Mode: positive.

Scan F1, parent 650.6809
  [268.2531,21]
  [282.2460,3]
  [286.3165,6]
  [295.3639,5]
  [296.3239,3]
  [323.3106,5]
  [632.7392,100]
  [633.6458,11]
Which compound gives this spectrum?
Ion formula C43H88NO2+; adduct and structure open. A better scan would help confirm this. Some main peaks are unassigned, so the spectrum may be mixed. tR 67.9 min.

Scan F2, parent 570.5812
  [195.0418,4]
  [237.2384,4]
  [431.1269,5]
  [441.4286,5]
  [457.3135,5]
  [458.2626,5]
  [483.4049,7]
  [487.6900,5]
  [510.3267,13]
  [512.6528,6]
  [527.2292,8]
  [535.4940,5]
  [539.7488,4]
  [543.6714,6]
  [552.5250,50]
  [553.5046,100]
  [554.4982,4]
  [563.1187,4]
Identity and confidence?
Best ion formula, uncertain: C36H76NO3+. A better scan would help confirm this. tR 67.6 min.

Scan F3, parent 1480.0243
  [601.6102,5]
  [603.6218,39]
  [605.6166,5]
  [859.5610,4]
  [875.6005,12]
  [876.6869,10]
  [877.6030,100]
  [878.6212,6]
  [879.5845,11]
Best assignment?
Best ion formula, uncertain: C81H150NaO17P2+. A better scan would help confirm this. Some main peaks are unassigned, so the spectrum may be mixed. tR 67.7 min.

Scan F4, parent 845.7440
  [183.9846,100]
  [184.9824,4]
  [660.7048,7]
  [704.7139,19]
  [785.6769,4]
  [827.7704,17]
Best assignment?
Best ion formula, uncertain: C49H102N2O6P+. A better scan would help confirm this. Some main peaks are unassigned, so the spectrum may be mixed. tR 67.7 min.

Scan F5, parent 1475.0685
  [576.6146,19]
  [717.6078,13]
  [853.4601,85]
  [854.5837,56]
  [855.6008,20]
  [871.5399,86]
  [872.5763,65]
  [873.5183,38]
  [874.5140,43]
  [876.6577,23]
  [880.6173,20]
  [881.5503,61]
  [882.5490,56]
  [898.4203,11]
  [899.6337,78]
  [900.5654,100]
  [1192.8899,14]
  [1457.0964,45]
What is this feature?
Best ion formula, uncertain: C81H154NO17P2+. Some main peaks are unassigned, so the spectrum may be mixed. tR 67.8 min.

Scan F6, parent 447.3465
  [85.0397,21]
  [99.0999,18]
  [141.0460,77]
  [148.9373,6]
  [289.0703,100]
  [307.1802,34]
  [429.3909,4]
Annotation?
Best ion formula, uncertain: C28H47O4+. A better scan would help confirm this. Some main peaks are unassigned, so the spectrum may be mixed. tR 67.9 min.

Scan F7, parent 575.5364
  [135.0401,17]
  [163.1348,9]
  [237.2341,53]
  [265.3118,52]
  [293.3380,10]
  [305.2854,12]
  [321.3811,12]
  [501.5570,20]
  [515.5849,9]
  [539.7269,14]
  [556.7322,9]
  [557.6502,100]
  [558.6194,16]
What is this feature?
Best ion formula, uncertain: C36H72NaO3+. This ion alone may not settle the call. tR 67.6 min.

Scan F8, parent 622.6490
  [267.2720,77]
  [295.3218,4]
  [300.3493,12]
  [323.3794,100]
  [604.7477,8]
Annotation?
Best ion formula, uncertain: C41H84NO2+. A better scan would help confirm this. Some main peaks are unassigned, so the spectrum may be mixed. tR 67.7 min.

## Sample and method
Source: Homo sapiens
Acquired on: LTQ Orbitrap Velos
Treatment: MERS-CoV delta16 mutant infection
Time: 18 hours
Method: lipidomics, positive mode
Material: Calu-3 2B4 cells
Dataset: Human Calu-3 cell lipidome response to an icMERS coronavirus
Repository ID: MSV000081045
